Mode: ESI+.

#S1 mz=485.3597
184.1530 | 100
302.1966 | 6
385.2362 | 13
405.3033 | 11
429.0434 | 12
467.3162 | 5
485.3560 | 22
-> Best ion formula, uncertain: C26H49N2O6+. A better scan would help confirm this. Much of the strong signal is not assigned to this ion. Observed at 3.5 min.

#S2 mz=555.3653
166.1472 | 5
216.0979 | 15
298.1895 | 90 <C15H26N2O4+•>
341.2402 | 23
416.1868 | 3
423.3129 | 100 <C28H41NO2+•>
424.0189 | 3
499.1492 | 3
537.2585 | 4
-> Likely formula C29H50N2O8 ([M+H]+, ion C29H51N2O8+). A better scan would help confirm this. Confidence 0.83. Observed at 3.5 min.

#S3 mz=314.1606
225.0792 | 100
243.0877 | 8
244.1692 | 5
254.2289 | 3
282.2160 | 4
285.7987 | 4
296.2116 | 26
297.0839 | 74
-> Best ion formula, uncertain: C15H24NO6+. Observed at 3.7 min.

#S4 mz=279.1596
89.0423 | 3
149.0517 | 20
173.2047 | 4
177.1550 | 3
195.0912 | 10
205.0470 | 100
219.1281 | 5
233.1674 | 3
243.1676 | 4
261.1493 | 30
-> Best ion formula, uncertain: C16H23O4+. Much of the strong signal is not assigned to this ion. Observed at 3.7 min.

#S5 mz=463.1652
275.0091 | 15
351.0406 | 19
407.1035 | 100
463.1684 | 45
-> Formula candidates: C21H27N4O6S+ (score 0.40, explains 100%). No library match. Observed at 3.8 min.

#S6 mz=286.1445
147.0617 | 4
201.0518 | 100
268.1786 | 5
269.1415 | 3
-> Best ion formula, uncertain: C17H20NO3+. Observed at 3.9 min.

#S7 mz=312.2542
95.0490 | 6 <C6H7O+>
109.1014 | 9 <C8H13+>
121.0650 | 36 <C8H9O+>
165.0914 | 21 <C10H13O2+>
167.9942 | 6
183.1021 | 100 <C10H15O3+>
255.1506 | 9
256.1538 | 31
276.0901 | 6
294.0982 | 6
-> Tentatively NP-40, CC(C)(C)CC(C)(C)c1ccc(OCCOCCO)cc1 or a related isomer (C18H30O3, [M+NH4]+). Confidence 0.51. Observed at 3.9 min.
Structure candidates for C18H30O3 [M+NH4]+, most likely first: NP-40, CC(C)(C)CC(C)(C)c1ccc(OCCOCCO)cc1, p=42%; not listed, p=58%

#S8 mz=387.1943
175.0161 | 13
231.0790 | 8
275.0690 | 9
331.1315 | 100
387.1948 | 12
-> Neutral losses: C4H8 to 331.1315. Formula candidates: C19H32O6P+ (score 0.36, explains 100%). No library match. Observed at 3.9 min.

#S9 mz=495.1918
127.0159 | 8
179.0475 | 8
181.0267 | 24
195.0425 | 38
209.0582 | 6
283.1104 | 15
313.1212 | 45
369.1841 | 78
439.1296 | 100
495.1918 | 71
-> Neutral losses: C4H8 to 439.1296. Formula candidates: C21H37O9P2+ (score 0.72, explains 98%). The first would be C21H36O9P2 as [M+H]+. If C21H37O9P2+: assigned ions: 439.1296 C17H29O9P2+, 369.1841 C19H30O5P+, 313.1212 C15H22O5P+, 283.1104 C14H20O4P+, 209.0582 C7H14O5P+, 195.0425 C6H12O5P+, 181.0267 C5H10O5P+, 179.0475 C6H12O4P+, 127.0159 C2H8O4P+. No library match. Observed at 4.0 min.

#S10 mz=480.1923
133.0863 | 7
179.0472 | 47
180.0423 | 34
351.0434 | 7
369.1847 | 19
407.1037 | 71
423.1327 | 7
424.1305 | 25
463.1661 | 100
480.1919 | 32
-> Neutral losses: NH3 to 463.1661. Formula candidates: C25H32NNaO5P+ (score 0.77, explains 81%). The first would be C25H32NO5P as [M+Na]+. If C25H32NNaO5P+: main product ions: 463.1661 C25H29NaO5P+, 424.1305 C21H24NNaO5P+, 423.1327 C22H25NaO5P+, 407.1037 C21H21NaO5P+. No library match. Observed at 4.2 min.

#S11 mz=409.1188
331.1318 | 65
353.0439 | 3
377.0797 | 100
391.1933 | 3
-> Reads as metal adduct ion. A better scan would help confirm this. Confidence 0.79. Observed at 4.3 min.

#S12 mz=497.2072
97.0050 | 17 <CH6O3P+>
189.0318 | 21 <C7H10O4P+>
197.0581 | 48 <C6H14O5P+>
241.0635 | 13 <C11H14O4P+>
245.0947 | 100 <C11H18O4P+>
301.1574 | 36 <C15H26O4P+>
370.1873 | 17
401.2103 | 51 <C20H34O6P+>
419.2207 | 16
440.1331 | 19
-> Best ion formula, uncertain: C21H39O9P2+. Confidence 0.51. Observed at 4.3 min.

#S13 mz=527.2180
101.0599 | 4 <C5H9O2+>
127.0158 | 62 <C2H8O4P+>
179.0474 | 11 <C6H12O4P+>
189.0317 | 21 <C7H10O4P+>
197.0581 | 18 <C6H14O5P+>
227.0687 | 100 <C7H16O6P+>
241.0633 | 23 <C11H14O4P+>
245.0946 | 51 <C11H18O4P+>
301.1574 | 3
401.2102 | 89 <C20H34O6P+>
-> Likely formula C22H40O10P2 ([M+H]+, ion C22H41O10P2+). Confidence 0.81. Observed at 4.4 min.
Structure candidates for C22H40O10P2 [M+H]+, most likely first: COP(=O)(OC)OCC(CO)(CO)COP(=O)(OC)Oc1ccc(C(C)(C)C)cc1C(C)(C)C (in silico), p=14%; not listed, p=86%

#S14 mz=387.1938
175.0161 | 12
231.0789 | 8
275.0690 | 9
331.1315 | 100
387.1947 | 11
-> Neutral losses: C4H8 to 331.1315. Formula candidates: C19H32O6P+ (score 0.45, explains 100%). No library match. Observed at 4.5 min.

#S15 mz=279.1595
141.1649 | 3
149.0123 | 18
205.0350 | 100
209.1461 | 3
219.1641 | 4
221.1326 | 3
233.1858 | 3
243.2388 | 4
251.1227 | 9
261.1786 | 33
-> Composition C16H23O4+; not identified further. A better scan would help confirm this. Much of the strong signal is not assigned to this ion. Observed at 4.7 min.

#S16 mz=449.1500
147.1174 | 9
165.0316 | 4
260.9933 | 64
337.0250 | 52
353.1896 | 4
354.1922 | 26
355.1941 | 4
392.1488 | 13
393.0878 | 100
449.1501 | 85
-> Neutral losses: C4H8 to 393.0878. Fragments with one fitting formula: 147.1174 C11H15+. No formula scored well. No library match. Observed at 4.8 min.

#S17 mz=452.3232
107.0706 | 10 <C4H11O3+>
145.1229 | 67 <C8H17O2+ (*CCOCCOCCCC)>
155.0709 | 68 <C8H11O3+>
157.0865 | 21 <C8H13O3+>
163.1335 | 100 <C8H19O3+ (*OCCOCCOCCCC)>
173.0815 | 14 <C8H13O4+>
217.1080 | 38 <C10H17O5+>
255.1601 | 30
261.1344 | 13
317.1970 | 56
-> [M+NH4]+ of C22H42O8, probably Bis[2-(2-butoxyethoxy)ethyl] hexandioate, CCCCOCCOCCOC(=O)CCCCC(=O)OCCOCCOCCCC. Confidence 0.72. Observed at 4.9 min.
Structure candidates for C22H42O8 [M+NH4]+, most likely first: Bis[2-(2-butoxyethoxy)ethyl] hexandioate, CCCCOCCOCCOC(=O)CCCCC(=O)OCCOCCOCCCC, p=72%; bis[2-[2-(2-methylpropoxy)ethoxy]ethyl] hexanedioate, CC(C)COCCOCCOC(=O)CCCCC(=O)OCCOCCOCC(C)C, p=7%; bis[2-(2-butoxyethoxy)ethyl] 3-methylpentanedioate, CCCCOCCOCCOC(=O)CC(C)CC(=O)OCCOCCOCCCC, p=3%; not listed, p=18%

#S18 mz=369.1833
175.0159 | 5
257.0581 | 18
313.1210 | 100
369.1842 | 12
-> Neutral losses: C4H8 to 313.1210. Formula candidates: C19H30O5P+ (score 0.64, explains 84%); C24H26NaO2+ (score 0.14, explains 84%). The first would be C19H29O5P as [M+H]+. If C19H30O5P+: assigned ions: 313.1210 C15H22O5P+, 257.0581 C11H14O5P+, 175.0159 C6H8O4P+. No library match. Observed at 4.9 min.

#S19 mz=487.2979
319.1104 | 19 <C17H20O4P+>
375.1734 | 100 <C21H28O4P+>
431.2359 | 14 <C25H36O4P+>
-> Tentatively CC(C)(C)c1cc2c(c(C(C)(C)C)c1)OP(=O)(O)Oc1c(cc(C(C)(C)C)cc1C(C)(C)C)C2 (C29H43O4P, [M+H]+). Class: Organic phosphoric acids and derivatives. Confidence 0.54. Observed at 5.1 min.
Structure candidates for C29H43O4P [M+H]+, most likely first: CC(C)(C)c1cc2c(c(C(C)(C)C)c1)OP(=O)(O)Oc1c(cc(C(C)(C)C)cc1C(C)(C)C)C2, p=54%; CC(C)(C)c1ccc2c(C(C)(C)C)c1Cc1c(C(C)(C)C)ccc(c1C(C)(C)C)OP(=O)(O)O2, p=4%; COP1(=O)Oc2c(cc(C(C)(C)C)cc2C(C)(C)C)-c2cc(C(C)(C)C)cc(C(C)(C)C)c2O1, p=4%; CC(C)(C)c1cc2c(c(C(C)(C)C)c1)Cc1c(cc(C(C)(C)C)cc1C(C)(C)C)OP(=O)(O)O2, p=4%; not listed, p=34%

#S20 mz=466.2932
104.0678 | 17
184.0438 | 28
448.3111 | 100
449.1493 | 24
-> Composition C22H45NO7P+; not identified further. A better scan would help confirm this. Much of the strong signal is not assigned to this ion. Observed at 5.1 min.

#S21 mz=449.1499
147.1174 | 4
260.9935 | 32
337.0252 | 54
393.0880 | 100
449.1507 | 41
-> Neutral losses: C4H8 to 393.0880. Formula candidates: C19H31O8P2+ (score 0.35, explains 96%); C24H27NaO5P+ (score 0.11, explains 96%). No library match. Observed at 5.1 min.

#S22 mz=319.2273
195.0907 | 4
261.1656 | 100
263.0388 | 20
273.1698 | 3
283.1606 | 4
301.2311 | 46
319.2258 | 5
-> Best ion formula, uncertain: C20H31O3+. A better scan would help confirm this. Much of the strong signal is not assigned to this ion. Observed at 5.2 min.

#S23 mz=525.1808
147.1174 | 5 <C11H15+>
239.0476 | 6 <C11H12O4P+>
337.0250 | 51 <C11H15O8P2+>
413.0565 | 40 <C17H19O8P2+>
469.1188 | 100 <C21H27O8P2+>
525.1823 | 41 <C25H35O8P2+ precursor>
-> Best ion formula, uncertain: C25H35O8P2+. Confidence 0.67. Observed at 5.2 min.
Structure candidates for C25H34O8P2 [M+H]+, most likely first: CC(C)(C)c1ccc(OP2(=O)OCC3(COP(=O)(Oc4ccccc4)OC3)CO2)c(C(C)(C)C)c1 (in silico), p=13%; not listed, p=87%

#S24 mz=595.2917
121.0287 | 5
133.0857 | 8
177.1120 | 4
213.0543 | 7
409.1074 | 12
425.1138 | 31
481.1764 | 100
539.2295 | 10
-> Neutral losses: C4H8 to 539.2295. Fragments with one fitting formula: 133.0857 C6H13O3+. No formula scored well. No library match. Observed at 5.2 min.

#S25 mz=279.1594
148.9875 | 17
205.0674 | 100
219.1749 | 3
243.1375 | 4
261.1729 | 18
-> Composition C16H23O4+; not identified further. A better scan would help confirm this. Much of the strong signal is not assigned to this ion. Observed at 5.3 min.

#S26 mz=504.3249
217.0994 | 8 <C10H18O3P+>
218.1032 | 3
319.1098 | 5 <C17H20O4P+>
375.1732 | 100 <C21H28O4P+>
431.2357 | 69 <C25H36O4P+>
447.1703 | 4
448.1751 | 7
487.2987 | 21 <C29H44O4P+>
-> Best ion formula, uncertain: C29H47NO4P+. Confidence 0.59. Observed at 5.4 min.
Structure candidates for C29H43O4P [M+NH4]+, most likely first: CC(C)(C)c1cc2c(c(C(C)(C)C)c1)OP(=O)(O)Oc1c(cc(C(C)(C)C)cc1C(C)(C)C)C2, p=47%; not listed, p=53%

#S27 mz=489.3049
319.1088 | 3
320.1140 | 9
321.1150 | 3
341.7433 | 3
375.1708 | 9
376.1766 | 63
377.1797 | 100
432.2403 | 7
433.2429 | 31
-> Best ion formula, uncertain: C29H44O4P+. The selected precursor is its M+2 isotope peak. Observed at 5.7 min.

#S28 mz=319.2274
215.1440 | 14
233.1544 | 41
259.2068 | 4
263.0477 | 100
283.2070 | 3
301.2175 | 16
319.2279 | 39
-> Composition C20H31O3+; not identified further. Observed at 5.7 min.

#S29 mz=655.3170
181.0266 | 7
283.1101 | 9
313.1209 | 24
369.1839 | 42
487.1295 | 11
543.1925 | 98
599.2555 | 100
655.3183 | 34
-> Neutral losses: C4H8 to 599.2555. Formula candidates: C33H53O9P2+ (score 0.21, explains 100%). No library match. Observed at 5.8 min.

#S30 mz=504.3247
319.1099 | 6 <C17H20O4P+>
375.1734 | 100 <C21H28O4P+>
431.2358 | 75 <C25H36O4P+>
487.2992 | 21 <C29H44O4P+>
-> Best ion formula, uncertain: C29H47NO4P+. Confidence 0.59. Observed at 5.8 min.
Structure candidates for C29H43O4P [M+NH4]+, most likely first: CC(C)(C)c1cc2c(c(C(C)(C)C)c1)OP(=O)(O)Oc1c(cc(C(C)(C)C)cc1C(C)(C)C)C2, p=47%; not listed, p=53%

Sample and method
Organism or sample type: Homo sapiens
MS platform: LTQ Velos ETD
Run details: clinical group: reference population (no known metabolic disease); method: lipidomics LC-MS/MS positive mode; material: cerebrospinal fluid
Project: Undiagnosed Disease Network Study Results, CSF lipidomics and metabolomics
